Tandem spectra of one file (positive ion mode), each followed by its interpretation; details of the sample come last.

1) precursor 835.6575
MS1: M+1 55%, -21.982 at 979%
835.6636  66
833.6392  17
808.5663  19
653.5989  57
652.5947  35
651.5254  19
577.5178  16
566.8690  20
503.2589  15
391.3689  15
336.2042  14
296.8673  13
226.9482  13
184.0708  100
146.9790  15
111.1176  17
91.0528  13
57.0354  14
The ion is C47H93N2NaO6P+. Another ion of the same compound would help confirm this. tR 15.0 min. CE 20.

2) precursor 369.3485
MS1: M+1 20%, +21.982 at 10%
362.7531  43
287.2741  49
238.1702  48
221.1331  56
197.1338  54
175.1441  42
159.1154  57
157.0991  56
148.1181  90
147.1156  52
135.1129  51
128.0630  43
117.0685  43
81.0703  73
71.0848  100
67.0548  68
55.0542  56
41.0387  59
Tentative composition C27H45+. This spectrum alone may not be enough to confirm it. tR 15.0 min. CE 20.

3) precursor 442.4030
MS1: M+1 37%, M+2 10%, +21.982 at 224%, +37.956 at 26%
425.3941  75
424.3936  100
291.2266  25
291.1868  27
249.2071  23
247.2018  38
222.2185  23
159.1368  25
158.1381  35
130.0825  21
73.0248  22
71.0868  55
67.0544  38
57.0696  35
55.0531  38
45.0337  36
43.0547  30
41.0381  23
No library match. No formula scored well. Neutral losses: H2O to 424.3936. Low-mass fragments fit 159.1368 C9H19O2+, 57.0696 C4H9+, 41.0381 C3H5+. tR 15.0 min. CE 20.

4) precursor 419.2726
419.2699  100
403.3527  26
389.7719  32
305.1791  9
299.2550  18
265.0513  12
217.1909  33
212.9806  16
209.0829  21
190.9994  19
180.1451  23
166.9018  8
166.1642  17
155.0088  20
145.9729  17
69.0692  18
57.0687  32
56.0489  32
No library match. No formula scored well. Low-mass fragments fit 69.0692 C5H9+, 56.0489 C3H6N+. The spectrum may be mixed. tR 15.0 min. CE 20.

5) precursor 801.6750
801.6812  7 C46H94N2O6P+ (precursor)
784.5715  3
783.5701  5
782.5796  7
782.5569  3
781.5502  5
621.4793  11
366.3006  3
342.0425  2
269.2229  3
262.8877  3
186.0762  3
185.0730  4
184.0716  100 C5H15NO4P+
167.0323  3
146.9809  3
86.0951  3
71.0835  3
Tentatively the lipid SM 41:1;O2 (C46H93N2O6P, [M+H]+). The spectrum may be mixed. tR 15.0 min. CE 20.

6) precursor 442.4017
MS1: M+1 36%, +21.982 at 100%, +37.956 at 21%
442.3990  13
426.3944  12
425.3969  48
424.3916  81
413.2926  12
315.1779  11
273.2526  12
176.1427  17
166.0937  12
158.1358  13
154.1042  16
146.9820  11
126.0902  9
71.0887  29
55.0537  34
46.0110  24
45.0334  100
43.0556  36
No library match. No formula scored well. Neutral losses: H2O to 424.3916. Low-mass fragments fit 126.0902 C7H12NO+, 55.0537 C4H7+, 45.0334 C2H5O+. tR 15.1 min. CE 20.

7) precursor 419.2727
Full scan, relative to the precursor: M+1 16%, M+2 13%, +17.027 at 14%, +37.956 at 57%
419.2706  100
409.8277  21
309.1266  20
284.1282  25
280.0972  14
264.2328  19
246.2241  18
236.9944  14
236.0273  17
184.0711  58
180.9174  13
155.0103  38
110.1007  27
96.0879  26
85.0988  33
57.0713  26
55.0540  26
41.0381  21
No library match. No formula scored well. Low-mass fragments fit 55.0540 C4H7+, 41.0381 C3H5+. tR 15.1 min. CE 20.

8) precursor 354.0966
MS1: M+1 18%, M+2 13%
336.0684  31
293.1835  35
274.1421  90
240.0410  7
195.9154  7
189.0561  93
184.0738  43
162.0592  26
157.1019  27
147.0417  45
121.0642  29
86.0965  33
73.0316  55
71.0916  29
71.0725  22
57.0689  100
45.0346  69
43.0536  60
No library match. No formula scored well. Neutral losses: SO3 to 274.1421. Low-mass fragments fit 121.0642 C8H9O+, 43.0536 C3H7+. tR 15.1 min. CE 20.

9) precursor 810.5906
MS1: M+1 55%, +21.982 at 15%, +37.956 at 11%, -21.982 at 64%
810.5892  5 C46H85NO8P+ (precursor)
808.6196  2
808.5742  7
749.4746  1
627.5853  1
627.5247  1
626.5742  3
537.2216  1
305.9135  1
187.1221  1
185.0754  2
184.0715  100 C5H15NO4P+
148.0341  1
146.9801  4
124.9980  3
109.0989  2
86.0967  3
60.0796  1
Ion C46H85NO8P+, likely [M+H]+ of C46H84NO8P; structure open. A better scan would help confirm this. tR 15.1 min. CE 20.

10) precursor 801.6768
801.6730  17 C46H94N2O6P+ (precursor)
799.8487  7
799.6605  7
783.5660  12
782.5658  11
745.4728  4
743.9250  6
622.4861  4
621.4820  15
507.3969  4
489.2310  5
185.0745  20
184.0718  100 C5H15NO4P+
166.0613  4 C5H13NO3P+
146.9796  8
124.9993  5 C2H6O4P+
67.0541  5 C5H7+
57.0697  4 C4H9+
Ion C46H94N2O6P+, likely [M+H]+ of C46H93N2O6P; structure open. Likely class: Sphingolipids. The spectrum may be mixed. tR 15.1 min. CE 20.

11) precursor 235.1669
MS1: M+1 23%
235.1671  78 C15H23O2+ (precursor)
179.1025  7
161.8011  4
82.0613  4
57.0691  100 C4H9+
55.0531  12 C4H7+
47.9490  4
Ion C15H23O2+, likely [M+H]+ of C15H22O2; structure open. tR 15.1 min. CE 20.
Chance of each structure for C15H22O2 [M+H]+: 3,5-Ditert-butyl-4-hydroxybenzaldehyde, CC(C)(C)c1cc(C=O)cc(C(C)(C)C)c1O (47%); 3,5-Di-tert-butylsalicylaldehyde, CC(C)(C)c1cc(C=O)c(O)c(C(C)(C)C)c1 (3%); other (50%)

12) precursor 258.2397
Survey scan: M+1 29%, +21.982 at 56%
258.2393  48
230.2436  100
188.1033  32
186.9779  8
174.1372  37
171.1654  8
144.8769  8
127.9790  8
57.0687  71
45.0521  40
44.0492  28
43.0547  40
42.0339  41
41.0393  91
The ion is C15H32NO2+. A better scan would help confirm this. tR 15.1 min. CE 20.

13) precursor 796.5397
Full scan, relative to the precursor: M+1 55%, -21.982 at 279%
796.5380  37 C42H80NNaO9P+ (precursor)
787.5960  6
782.5624  4
780.5426  9
737.4651  10 C39H71NaO9P+
614.4764  10
613.4736  19
575.4939  3
467.0367  3
441.2347  4 C21H39NaO6P+
243.2122  4
185.0782  12
184.0722  100
163.0128  3
157.1011  4
146.9802  5 C2H5NaO4P+
135.0788  3
71.0740  6
Tentative composition C42H80NNaO9P+. tR 15.1 min. CE 20.

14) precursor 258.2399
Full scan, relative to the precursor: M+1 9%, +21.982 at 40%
232.1107  6
231.2470  34
230.2468  30 C14H32NO+
222.7908  6
204.1329  16
106.0600  6
86.1033  27
57.0689  33 C4H9+
55.9333  25
44.0495  55 C2H6N+
43.0533  100 C3H7+
Tentative composition C15H32NO2+. tR 15.1 min. CE 20.

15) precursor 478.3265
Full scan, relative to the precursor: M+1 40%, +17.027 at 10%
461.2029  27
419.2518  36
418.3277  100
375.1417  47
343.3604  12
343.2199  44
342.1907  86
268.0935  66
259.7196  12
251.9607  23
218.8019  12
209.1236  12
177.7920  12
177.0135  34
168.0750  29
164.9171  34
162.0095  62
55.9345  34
Tentative composition C24H49NO6P+. A better scan would help confirm this. tR 15.1 min. CE 20.

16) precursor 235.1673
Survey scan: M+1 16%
235.1688  41 C15H23O2+ (precursor)
211.8051  4
179.1039  17
73.0270  23 C3H5O2+
58.0729  17
57.0696  100 C4H9+
45.0362  14
41.0378  27 C3H5+
Ion C15H23O2+, likely [M+H]+ of C15H22O2; structure open. A better scan would help confirm this. tR 15.1 min. CE 20.
Chance of each structure for C15H22O2 [M+H]+: 3,5-Ditert-butyl-4-hydroxybenzaldehyde, CC(C)(C)c1cc(C=O)cc(C(C)(C)C)c1O (18%); 3,5-Di-tert-butylsalicylaldehyde, CC(C)(C)c1cc(C=O)c(O)c(C(C)(C)C)c1 (7%); other (75%)

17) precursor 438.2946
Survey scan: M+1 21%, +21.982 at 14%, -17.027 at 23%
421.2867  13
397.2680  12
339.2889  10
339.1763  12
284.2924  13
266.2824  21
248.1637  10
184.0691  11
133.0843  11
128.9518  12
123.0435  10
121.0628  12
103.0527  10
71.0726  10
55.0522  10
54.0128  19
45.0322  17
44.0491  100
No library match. No formula scored well. Low-mass fragments fit 123.0435 C7H7O2+, 44.0491 C2H6N+. tR 15.1 min. CE 20.

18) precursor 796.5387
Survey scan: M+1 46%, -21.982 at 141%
796.5358  42 C44H79NO9P+ (precursor)
783.6274  7
781.5452  14
750.5708  9
737.4615  6
615.4803  7
614.4773  22
613.4745  44 C32H70O8P+
265.2480  7
184.0722  100 C5H15NO4P+
163.1474  7 C12H19+
162.9553  7
146.9814  25
131.0841  6 C10H11+
116.0717  7
104.1060  7 C5H14NO+
60.0798  16 C3H10N+
57.0701  7 C4H9+
Tentatively the lipid PC 36:5;O (C44H78NO9P, [M+H]+). A better scan would help confirm this. tR 15.1 min. CE 20.

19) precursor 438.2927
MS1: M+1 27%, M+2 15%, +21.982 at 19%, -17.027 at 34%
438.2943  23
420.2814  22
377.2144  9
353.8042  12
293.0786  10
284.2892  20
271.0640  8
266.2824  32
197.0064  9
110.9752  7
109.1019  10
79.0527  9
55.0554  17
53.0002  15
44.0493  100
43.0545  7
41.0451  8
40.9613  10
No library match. Formula candidates: C21H45NO6P+ 0.49; C23H40N3O5+ 0.19. Low-mass fragments fit 44.0493 C2H6N+, 43.0545 C3H7+. tR 15.1 min. CE 20.

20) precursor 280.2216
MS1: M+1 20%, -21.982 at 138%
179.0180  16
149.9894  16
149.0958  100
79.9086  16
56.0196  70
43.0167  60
The ion is C15H31NNaO2+. Another ion of the same compound would help confirm this. tR 15.1 min. CE 20.

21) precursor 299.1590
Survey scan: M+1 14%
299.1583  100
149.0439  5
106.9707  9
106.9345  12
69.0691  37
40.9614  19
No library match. No formula scored well. Low-mass fragments fit 149.0439 C5H9O5+, 69.0691 C5H9+. tR 15.1 min. CE 20.

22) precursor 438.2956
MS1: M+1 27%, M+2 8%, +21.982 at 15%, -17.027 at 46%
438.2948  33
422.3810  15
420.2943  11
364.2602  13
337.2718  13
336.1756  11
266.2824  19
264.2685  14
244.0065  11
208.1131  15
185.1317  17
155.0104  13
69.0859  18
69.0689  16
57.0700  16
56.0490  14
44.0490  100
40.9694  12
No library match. Formula candidates: C28H40NO3+ 0.62. The first would be C28H39NO3 as [M+H]+. Under C28H40NO3+: fragments: 364.2602 C25H34NO+, 185.1317 C14H17+, 69.0689 C5H9+, 57.0700 C4H9+, 56.0490 C3H6N+, 44.0490 C2H6N+. tR 15.1 min. CE 20.

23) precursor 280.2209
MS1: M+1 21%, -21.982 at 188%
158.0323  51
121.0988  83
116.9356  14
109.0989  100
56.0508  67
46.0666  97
Tentative composition C15H31NNaO2+. Another ion of the same compound would help confirm this. tR 15.1 min. CE 20.

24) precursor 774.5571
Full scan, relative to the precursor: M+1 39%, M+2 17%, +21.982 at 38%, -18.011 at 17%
774.5538  6 C42H81NO9P+ (precursor)
772.6136  2
772.5743  8
758.5544  6
757.5500  25
756.5469  39 C42H79NO8P+
726.5283  3
695.4594  2
693.4842  2
264.2586  2
243.2128  2
194.9949  4
186.0785  2
185.0742  4
184.0724  100 C5H15NO4P+
166.0613  2
124.9984  3
45.0332  2
Ion C42H81NO9P+, likely [M+H]+ of C42H80NO9P; structure open. tR 15.1 min. CE 20.

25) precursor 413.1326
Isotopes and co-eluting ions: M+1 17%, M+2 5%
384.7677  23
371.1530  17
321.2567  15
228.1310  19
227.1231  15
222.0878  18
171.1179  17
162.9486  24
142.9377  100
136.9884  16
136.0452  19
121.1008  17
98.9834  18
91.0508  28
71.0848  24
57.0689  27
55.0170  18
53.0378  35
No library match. No formula scored well. Low-mass fragments fit 121.1008 C9H13+, 71.0848 C5H11+, 55.0170 C3H3O+, 53.0378 C4H5+. tR 15.1 min. CE 20.

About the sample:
Organism or sample type: Homo sapiens
Instrument: Bruker TIMS tof MS
Material: urine
Extract: FASP residue (concentrate)
Sample metadata: chromatography: Reversed phase; Bruker Intensity Solo 1.8 C18-2 (2.1 × 100 mm 1.8 μm 90 Å)
Data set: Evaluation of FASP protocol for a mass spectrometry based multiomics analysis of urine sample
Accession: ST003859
